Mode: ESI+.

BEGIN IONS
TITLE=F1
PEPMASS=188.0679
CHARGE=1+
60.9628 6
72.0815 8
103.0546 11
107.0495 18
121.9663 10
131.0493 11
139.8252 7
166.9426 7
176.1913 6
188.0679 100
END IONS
Best ion formula, uncertain: C9H11NNaO2+. This scan alone may not settle the call. Elutes at 30 s.

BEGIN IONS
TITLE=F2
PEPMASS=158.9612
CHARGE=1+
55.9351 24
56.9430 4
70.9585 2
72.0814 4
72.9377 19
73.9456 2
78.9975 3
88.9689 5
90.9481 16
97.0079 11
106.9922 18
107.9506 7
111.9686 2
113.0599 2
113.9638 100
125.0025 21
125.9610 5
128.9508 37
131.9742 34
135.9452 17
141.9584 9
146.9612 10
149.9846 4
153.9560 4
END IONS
Likely inorganic or metal-containing ion. Elutes at 30 s.

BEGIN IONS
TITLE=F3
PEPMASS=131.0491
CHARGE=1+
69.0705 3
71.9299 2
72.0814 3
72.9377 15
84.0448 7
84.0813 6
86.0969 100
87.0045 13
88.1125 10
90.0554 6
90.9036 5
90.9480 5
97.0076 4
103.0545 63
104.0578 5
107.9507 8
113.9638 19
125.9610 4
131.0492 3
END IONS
Losses from the precursor: CO to 103.0545. Fragments with one fitting formula: 103.0545 C8H7+, 84.0813 C5H10N+. Elutes at 31 s.

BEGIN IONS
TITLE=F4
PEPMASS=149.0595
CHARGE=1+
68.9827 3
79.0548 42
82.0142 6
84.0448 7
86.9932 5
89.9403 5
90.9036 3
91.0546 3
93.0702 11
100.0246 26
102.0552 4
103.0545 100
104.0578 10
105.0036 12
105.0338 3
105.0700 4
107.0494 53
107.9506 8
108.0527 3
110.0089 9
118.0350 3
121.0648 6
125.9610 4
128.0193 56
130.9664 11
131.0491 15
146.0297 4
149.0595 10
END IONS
Likely formula C9H8O2 ([M+H]+, ion C9H9O2+). Elutes at 31 s.
Possible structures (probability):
  O=C(O)CC(O)c1ccccc1 as [M+H-H2O]+: 16%
  3-Isochromanone, O=C1Cc2ccccc2CO1 as [M+H]+: 3%
  not listed: 81%
Annotated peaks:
  m/z 79.0548 C6H7+
  m/z 93.0702 C7H9+
  m/z 103.0545 C8H7+
  m/z 107.0494 C7H7O+
  m/z 121.0648 C8H9O+
  m/z 131.0491 C9H7O+
  m/z 149.0595 C9H9O2+ precursor

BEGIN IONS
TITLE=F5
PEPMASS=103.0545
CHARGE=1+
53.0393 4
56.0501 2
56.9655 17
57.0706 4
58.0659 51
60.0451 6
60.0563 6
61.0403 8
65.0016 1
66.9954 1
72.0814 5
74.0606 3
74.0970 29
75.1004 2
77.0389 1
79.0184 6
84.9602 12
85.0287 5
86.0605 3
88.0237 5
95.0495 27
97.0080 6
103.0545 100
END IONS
Best ion formula, uncertain: C8H7+. Possibly formed in the source. Elutes at 31 s.

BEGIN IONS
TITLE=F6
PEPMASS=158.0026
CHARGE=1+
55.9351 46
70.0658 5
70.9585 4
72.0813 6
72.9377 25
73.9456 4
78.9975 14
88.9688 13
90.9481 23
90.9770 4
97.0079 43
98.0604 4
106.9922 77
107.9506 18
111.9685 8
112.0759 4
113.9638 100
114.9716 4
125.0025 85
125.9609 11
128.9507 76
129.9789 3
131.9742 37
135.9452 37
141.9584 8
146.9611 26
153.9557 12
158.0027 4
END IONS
Likely inorganic or metal-containing ion. This scan alone may not settle the call. Elutes at 32 s.

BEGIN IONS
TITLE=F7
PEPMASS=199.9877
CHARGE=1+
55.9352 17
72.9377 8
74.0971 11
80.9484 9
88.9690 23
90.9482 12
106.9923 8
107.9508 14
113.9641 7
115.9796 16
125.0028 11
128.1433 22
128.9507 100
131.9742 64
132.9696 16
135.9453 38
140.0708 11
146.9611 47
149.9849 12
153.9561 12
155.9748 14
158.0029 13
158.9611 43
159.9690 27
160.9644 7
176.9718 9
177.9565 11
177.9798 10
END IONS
Likely inorganic or metal-containing ion. Elutes at 32 s.

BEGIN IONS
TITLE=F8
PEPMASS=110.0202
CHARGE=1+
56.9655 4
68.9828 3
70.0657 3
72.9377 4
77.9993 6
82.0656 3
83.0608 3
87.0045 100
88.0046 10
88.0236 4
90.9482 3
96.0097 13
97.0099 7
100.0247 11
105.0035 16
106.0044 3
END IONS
Probably not a sample metabolite as such: magnesium adduct ion, MgC2H4N3O+. Elutes at 32 s.

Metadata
Organism: Homo sapiens
MS platform: Q Exactive
Study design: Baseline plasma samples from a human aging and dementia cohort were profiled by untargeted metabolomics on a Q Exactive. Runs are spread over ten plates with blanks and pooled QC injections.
This injection: material: blood plasma
Data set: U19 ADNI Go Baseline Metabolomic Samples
